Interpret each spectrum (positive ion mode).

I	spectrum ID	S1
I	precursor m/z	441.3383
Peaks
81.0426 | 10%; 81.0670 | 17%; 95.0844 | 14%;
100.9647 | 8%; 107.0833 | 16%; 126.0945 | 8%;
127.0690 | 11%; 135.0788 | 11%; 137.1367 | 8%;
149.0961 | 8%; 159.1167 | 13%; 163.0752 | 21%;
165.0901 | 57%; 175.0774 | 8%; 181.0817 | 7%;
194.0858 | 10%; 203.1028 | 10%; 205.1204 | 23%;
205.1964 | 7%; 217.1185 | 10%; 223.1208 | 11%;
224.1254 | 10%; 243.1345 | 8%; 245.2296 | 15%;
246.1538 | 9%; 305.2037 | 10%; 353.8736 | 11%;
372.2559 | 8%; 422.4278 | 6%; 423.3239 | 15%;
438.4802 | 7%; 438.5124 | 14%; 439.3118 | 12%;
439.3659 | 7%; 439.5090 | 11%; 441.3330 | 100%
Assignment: Ion formula probably C29H45O3+. RT = 8.4 min

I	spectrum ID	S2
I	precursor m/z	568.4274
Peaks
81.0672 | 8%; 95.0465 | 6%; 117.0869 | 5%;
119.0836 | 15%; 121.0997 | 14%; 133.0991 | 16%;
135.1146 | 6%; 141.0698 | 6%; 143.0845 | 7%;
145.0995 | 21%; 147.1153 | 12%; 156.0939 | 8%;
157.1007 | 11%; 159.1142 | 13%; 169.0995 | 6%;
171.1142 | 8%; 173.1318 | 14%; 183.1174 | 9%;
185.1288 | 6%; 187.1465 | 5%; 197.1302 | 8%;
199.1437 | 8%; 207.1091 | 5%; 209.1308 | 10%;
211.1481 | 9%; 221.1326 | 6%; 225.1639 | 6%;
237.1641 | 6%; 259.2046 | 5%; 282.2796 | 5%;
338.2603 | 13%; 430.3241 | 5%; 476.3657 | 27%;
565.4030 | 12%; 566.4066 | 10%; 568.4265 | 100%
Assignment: By mass alone: 173.1318 C13H17+, 157.1007 C12H13+, 143.0845 C11H11+, 141.0698 C11H9+. Formula: undetermined. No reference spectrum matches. RT = 8.5 min

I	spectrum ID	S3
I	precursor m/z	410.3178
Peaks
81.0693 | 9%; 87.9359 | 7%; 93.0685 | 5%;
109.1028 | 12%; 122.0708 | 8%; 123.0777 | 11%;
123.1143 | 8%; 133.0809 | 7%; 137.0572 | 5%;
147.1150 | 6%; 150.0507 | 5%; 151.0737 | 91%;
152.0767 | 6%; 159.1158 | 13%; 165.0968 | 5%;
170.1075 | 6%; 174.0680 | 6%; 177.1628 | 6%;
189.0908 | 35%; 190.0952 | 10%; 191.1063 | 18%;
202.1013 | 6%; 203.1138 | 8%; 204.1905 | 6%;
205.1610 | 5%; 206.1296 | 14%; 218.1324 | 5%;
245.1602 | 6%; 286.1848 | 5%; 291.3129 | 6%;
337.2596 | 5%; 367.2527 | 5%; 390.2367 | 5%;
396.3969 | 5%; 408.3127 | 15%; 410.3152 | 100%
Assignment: By mass alone: 159.1158 C12H15+, 81.0693 C6H9+. Formula: undetermined. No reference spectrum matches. RT = 8.4 min

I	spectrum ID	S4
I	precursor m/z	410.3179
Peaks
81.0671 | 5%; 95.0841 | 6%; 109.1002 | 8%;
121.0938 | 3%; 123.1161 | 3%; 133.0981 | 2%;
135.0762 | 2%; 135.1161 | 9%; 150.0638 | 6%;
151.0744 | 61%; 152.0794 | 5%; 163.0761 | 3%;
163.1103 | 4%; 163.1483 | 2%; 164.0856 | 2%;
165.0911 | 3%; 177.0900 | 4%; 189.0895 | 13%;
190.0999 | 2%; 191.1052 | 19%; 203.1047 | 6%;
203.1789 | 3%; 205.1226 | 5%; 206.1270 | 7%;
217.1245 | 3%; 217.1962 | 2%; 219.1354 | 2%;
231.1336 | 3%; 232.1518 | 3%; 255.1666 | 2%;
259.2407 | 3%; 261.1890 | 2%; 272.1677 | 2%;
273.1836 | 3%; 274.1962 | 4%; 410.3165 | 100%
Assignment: By mass alone: 135.1161 C10H15+, 109.1002 C8H13+. Formula: undetermined. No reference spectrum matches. RT = 8.4 min

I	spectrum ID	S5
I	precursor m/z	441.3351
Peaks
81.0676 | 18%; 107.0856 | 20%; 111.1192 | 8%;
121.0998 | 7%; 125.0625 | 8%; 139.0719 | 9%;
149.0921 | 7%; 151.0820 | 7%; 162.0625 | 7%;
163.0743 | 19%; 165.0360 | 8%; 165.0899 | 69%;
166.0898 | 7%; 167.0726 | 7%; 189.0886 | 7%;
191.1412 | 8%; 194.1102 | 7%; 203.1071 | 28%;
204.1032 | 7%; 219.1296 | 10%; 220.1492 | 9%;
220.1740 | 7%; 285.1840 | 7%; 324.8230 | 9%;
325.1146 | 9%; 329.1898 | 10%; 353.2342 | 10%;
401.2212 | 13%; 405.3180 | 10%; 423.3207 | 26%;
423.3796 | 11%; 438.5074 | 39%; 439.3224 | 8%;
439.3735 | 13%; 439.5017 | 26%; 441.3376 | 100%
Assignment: Composition C29H45O3+; not identified further. RT = 8.4 min

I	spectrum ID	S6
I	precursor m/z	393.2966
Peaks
87.0444 | 1%; 94.9963 | 1%; 109.0990 | 6%;
110.1018 | 4%; 113.1295 | 2%; 149.0229 | 34% C8H5O3+;
150.0246 | 5%; 151.0240 | 3%; 167.0337 | 9% C8H7O4+;
168.0339 | 1%; 195.1170 | 2% C15H15+; 225.7444 | 2%;
228.2060 | 1%; 232.0846 | 1%; 255.1684 | 1%;
310.3031 | 1%; 330.8283 | 1%; 334.2715 | 1%;
338.2956 | 1%; 352.3246 | 2%; 377.2373 | 1%;
383.1873 | 1%; 391.3078 | 1%; 393.2988 | 100% C24H41O4+ precursor
Assignment: Ion formula probably C24H41O4+. This scan alone may not settle the call. RT = 8.3 min.
Ranked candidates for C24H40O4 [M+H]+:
  Muqubilin, CC(=CCCC1(C)CCC(C(C)C(=O)O)OO1)CCC1=C(C)CCCC1(C)C 0.23
  C=C1CCCC2C1(C)CCC(C)C2(C)CCC1(C)CCC(C(C)C(=O)O)OO1 0.10
  diacarperoxide D, CC1=C(CCC2(C)CCC(C(C)C(=O)O)OO2)C2(C)CCCC(C)(C)C2CC1 0.03
  something else 0.64

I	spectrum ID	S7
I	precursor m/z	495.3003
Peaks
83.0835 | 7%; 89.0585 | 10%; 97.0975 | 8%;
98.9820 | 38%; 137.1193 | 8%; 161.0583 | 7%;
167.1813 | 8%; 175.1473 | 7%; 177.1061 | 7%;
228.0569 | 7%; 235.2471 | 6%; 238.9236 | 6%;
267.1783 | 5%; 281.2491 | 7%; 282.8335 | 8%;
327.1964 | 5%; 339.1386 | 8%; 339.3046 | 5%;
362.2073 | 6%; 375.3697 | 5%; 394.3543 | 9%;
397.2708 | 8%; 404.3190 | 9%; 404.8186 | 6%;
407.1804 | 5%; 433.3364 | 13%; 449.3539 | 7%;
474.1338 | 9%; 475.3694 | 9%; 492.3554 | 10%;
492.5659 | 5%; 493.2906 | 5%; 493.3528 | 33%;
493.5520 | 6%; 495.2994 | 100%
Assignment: Composition C29H45NaO3P+; not identified further. Another ion of the same compound would help confirm this. RT = 8.4 min

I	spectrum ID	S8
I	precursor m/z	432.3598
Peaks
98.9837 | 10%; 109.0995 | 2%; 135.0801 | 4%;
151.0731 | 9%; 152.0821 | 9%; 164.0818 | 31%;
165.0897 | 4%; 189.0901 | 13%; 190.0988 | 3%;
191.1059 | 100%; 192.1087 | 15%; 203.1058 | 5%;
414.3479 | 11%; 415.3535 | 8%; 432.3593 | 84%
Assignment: Losses from the precursor: H2O to 414.3479. Formula candidates: C26H46N3O2+, score 0.39. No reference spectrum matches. RT = 8.4 min

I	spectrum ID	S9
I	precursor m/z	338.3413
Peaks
81.0684 | 1% C6H9+; 83.0834 | 5%; 85.1005 | 1% C6H13+;
93.0685 | 1% C7H9+; 95.0854 | 2% C7H11+; 97.0989 | 6%;
100.0738 | 3% C5H10NO+; 107.0875 | 1%; 109.1003 | 2% C8H13+;
111.0777 | 2%; 111.1173 | 4% C8H15+; 114.0896 | 2% C6H12NO+;
121.1020 | 3%; 123.1131 | 1%; 125.0943 | 1% C8H13O+;
128.1038 | 3%; 135.1181 | 2%; 137.1317 | 2% C10H17+;
142.1205 | 3% C8H16NO+; 149.1322 | 2% C11H17+; 153.1241 | 1%;
156.1370 | 2% C9H18NO+; 163.1473 | 2% C12H19+; 170.1547 | 1%;
184.1688 | 3% C11H22NO+; 185.1720 | 2%; 209.1864 | 1%;
226.2138 | 1% C14H28NO+; 254.2484 | 2%; 268.2683 | 1%;
282.2793 | 2% C18H36NO+ (loss of C4H8); 303.3041 | 5% C22H39+ (loss of H2O + NH3); 304.3062 | 1%;
321.3147 | 18% C22H41O+ (loss of NH3); 322.3146 | 5%; 338.3408 | 100% C22H44NO+ precursor
Assignment: Tentatively the lipid FA 22:1 amide (C22H43NO, [M+H]+). RT = 8.3 min

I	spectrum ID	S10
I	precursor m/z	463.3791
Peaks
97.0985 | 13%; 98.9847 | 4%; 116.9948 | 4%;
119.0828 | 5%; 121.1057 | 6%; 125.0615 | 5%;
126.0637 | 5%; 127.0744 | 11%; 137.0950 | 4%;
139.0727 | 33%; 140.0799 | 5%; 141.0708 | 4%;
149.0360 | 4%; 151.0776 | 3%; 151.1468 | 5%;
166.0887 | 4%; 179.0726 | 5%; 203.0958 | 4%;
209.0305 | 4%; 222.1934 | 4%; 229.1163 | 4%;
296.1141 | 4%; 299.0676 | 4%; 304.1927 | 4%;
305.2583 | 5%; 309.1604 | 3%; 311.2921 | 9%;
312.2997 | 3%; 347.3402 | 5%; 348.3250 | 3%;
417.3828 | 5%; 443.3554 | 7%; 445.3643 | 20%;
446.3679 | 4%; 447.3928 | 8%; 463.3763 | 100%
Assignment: Composition C29H51O4+; not identified further. This scan alone may not settle the call. RT = 8.5 min

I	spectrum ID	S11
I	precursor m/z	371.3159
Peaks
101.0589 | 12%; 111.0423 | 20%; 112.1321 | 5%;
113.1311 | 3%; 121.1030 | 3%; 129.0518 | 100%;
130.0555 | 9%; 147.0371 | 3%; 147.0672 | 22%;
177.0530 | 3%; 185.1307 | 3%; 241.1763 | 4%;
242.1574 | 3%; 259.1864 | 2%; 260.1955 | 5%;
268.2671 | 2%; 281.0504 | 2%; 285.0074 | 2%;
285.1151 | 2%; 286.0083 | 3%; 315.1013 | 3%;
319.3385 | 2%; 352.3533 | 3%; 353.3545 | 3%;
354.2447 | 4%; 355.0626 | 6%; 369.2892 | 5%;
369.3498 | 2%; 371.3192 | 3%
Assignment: Composition C22H43O4+; not identified further. This scan alone may not settle the call. Much of the strong signal is not assigned to this ion. RT = 8.3 min

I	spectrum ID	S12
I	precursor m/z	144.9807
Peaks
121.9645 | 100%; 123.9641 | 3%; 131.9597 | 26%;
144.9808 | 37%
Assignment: Reads as inorganic or metal-containing ion. RT = 8.5 min

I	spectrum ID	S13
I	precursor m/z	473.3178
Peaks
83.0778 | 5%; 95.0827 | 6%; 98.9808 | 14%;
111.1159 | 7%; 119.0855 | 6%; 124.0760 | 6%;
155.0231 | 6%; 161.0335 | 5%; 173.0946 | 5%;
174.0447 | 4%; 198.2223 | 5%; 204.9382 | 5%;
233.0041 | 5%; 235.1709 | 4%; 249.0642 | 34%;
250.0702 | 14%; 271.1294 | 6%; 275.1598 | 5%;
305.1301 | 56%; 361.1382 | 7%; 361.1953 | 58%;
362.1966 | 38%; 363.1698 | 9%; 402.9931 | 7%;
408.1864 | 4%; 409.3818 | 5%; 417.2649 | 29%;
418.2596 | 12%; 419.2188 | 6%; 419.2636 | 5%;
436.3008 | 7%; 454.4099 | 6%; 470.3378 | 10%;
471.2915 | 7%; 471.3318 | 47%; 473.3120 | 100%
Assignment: Composition C29H46O3P+; not identified further. This scan alone may not settle the call. RT = 8.4 min

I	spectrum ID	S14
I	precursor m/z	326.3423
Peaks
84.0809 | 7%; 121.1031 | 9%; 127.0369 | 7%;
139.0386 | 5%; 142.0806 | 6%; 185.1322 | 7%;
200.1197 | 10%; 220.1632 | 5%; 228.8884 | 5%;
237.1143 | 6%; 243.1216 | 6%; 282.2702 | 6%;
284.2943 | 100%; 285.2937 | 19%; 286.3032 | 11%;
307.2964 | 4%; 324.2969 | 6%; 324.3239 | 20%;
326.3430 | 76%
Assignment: Losses from the precursor: C3H6 to 284.2943. By mass alone: 84.0809 C5H10N+. Formula candidates: C21H44NO+, score 0.29. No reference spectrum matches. RT = 8.5 min

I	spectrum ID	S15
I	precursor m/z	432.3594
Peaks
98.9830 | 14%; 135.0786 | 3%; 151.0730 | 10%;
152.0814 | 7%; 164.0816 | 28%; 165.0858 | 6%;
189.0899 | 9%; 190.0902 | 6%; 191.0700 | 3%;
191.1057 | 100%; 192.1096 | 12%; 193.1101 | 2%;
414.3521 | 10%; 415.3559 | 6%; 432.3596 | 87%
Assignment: Formula candidates: C26H46N3O2+, score 0.17. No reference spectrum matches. RT = 8.4 min

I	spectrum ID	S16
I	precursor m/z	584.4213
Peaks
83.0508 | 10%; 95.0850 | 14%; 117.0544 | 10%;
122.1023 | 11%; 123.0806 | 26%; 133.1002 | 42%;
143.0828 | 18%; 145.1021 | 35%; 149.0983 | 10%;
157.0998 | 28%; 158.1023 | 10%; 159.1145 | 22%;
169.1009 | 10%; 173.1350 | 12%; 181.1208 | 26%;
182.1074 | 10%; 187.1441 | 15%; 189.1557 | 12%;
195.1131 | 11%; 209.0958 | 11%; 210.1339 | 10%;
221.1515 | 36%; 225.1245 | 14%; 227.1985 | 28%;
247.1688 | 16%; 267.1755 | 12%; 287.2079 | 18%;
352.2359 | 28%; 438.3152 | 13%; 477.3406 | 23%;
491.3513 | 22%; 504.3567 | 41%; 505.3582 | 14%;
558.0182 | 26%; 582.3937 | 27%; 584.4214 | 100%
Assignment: By mass alone: 169.1009 C13H13+, 133.1002 C10H13+, 123.0806 C8H11O+, 117.0544 C5H9O3+, 95.0850 C7H11+. Formula: undetermined. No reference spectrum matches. RT = 8.5 min

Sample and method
Organism or sample type: Homo sapiens
Instrument: maXis impact HD
This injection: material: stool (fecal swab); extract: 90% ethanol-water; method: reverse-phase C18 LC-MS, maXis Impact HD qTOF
Study: American Gut Phase 1 - Metabolomics
MassIVE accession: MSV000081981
